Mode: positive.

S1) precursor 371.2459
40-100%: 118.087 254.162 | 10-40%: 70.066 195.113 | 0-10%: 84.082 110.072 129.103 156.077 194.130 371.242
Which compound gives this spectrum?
Small ions: 118.087 C5H12NO2+, 110.072 C5H8N3+, 84.082 C5H10N+, 70.066 C4H8N+. RT 0.7 min.

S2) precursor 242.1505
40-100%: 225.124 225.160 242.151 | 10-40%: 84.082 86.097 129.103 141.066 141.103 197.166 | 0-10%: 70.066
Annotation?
Ion C11H20N3O3+, likely [M+H]+ of C11H19N3O3; structure open. (p = 0.80). RT 0.7 min.
Peak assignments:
- 70.066: C4H8N+
- 84.082: C5H10N+
- 86.097: C5H12N+
- 129.103: C6H13N2O+
- 141.066: C6H9N2O2+
- 141.103: C7H13N2O+
- 225.124: C11H17N2O3+
- 242.151: precursor
Possible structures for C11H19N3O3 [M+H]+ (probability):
- 0.48 CC(C)CC1NC(=O)C(CCC(N)=O)NC1=O
- 0.03 NCCCCC1NC(=O)C2CC(O)CN2C1=O (in silico)
- 0.49 not listed

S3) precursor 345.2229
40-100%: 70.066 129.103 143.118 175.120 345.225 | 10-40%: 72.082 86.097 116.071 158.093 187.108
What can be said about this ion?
Small ions: 143.118 C7H15N2O+, 129.103 C6H13N2O+, 116.071 C5H10NO2+, 86.097 C5H12N+, 72.082 C4H10N+. RT 0.7 min.

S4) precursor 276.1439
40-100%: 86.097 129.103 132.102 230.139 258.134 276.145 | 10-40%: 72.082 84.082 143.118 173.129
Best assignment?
Tentatively Verpacamide A, NC(N)=NCCCC1NC(=O)C2CCCN2C1=O or a related isomer (C11H19N5O2, [M+Na]+). Class: Carboxylic acids and derivatives. Another ion of the same compound would help confirm this. (p = 0.50). RT 0.7 min.
Peak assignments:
- 72.082: C4H10N+
- 84.082: C5H10N+
- 86.097: C5H12N+
- 129.103: C6H13N2O+
- 132.102: C6H14NO2+
- 143.118: C7H15N2O+
- 173.129: C8H17N2O2+
- 230.139: C10H17N5Na+
- 258.134: C11H17N5NaO+
- 276.145: precursor

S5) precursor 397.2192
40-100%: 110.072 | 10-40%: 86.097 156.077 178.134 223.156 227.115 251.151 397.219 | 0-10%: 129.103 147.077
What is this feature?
Tentatively CC(C)CC(NC(=O)C(N)Cc1cnc[nH]1)C(=O)NC(CCC(N)=O)C(=O)O or a related isomer (C17H28N6O5, [M+H]+). (p = 0.51). RT 0.8 min.
Peak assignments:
- 86.097: C5H12N+
- 110.072: C5H8N3+
- 129.103: C6H13N2O+
- 147.077: C5H11N2O3+
- 156.077: C6H10N3O2+
- 178.134: C10H16N3+
- 223.156: C11H19N4O+
- 227.115: C9H15N4O3+
- 251.151: C12H19N4O2+
- 397.219: precursor
Possible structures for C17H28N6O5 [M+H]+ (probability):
- 0.06 CC(C)CC(NC(=O)C(N)Cc1cnc[nH]1)C(=O)NC(CCC(N)=O)C(=O)O
- 0.04 CCC(C)C(NC(=O)C(N)Cc1cnc[nH]1)C(=O)NC(CCC(N)=O)C(=O)O
- 0.90 not listed

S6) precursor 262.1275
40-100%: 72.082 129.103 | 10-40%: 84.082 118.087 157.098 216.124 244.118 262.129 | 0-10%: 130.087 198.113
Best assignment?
Neutral losses: H2O to 244.118. Small ions: 157.098 C7H13N2O2+, 130.087 C6H12NO2+, 129.103 C6H13N2O+, 118.087 C5H12NO2+, 84.082 C5H10N+, 72.082 C4H10N+. RT 0.8 min.

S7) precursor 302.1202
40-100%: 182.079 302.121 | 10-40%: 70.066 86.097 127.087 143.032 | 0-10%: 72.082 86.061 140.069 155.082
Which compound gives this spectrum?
Tentatively CC(C)C(NC(C=O)C(O)C(O)C(O)CO)C(=O)O or a related isomer (C11H21NO7, [M+Na]+). (p = 0.59). RT 0.8 min.
Peak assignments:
- 70.066: C4H8N+
- 72.082: C4H10N+
- 86.061: C4H8NO+
- 86.097: C5H12N+
- 140.069: C5H11NNaO2+
- 143.032: C4H8NaO4+
- 182.079: C7H13NNaO3+
- 302.121: precursor
Possible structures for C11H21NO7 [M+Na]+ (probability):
- 0.31 CC(C)C(NC(C=O)C(O)C(O)C(O)CO)C(=O)O
- 0.04 CC(C)C(NC1OC(CO)C(O)C(O)C1O)C(=O)O
- 0.65 not listed

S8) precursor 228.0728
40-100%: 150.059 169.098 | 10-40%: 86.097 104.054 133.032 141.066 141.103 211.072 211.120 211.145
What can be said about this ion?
Not annotated. RT 0.8 min.

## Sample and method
Organism: Bifidobacterium longum
Acquired on: Q Exactive
Preparation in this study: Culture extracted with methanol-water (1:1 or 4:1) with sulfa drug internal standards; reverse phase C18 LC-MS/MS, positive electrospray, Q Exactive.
Extract: methanol-water 1:1
Treatment: chemical mixture added
Strain: ATCC 15697
Method: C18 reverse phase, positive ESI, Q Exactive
Time: 18 h
Title: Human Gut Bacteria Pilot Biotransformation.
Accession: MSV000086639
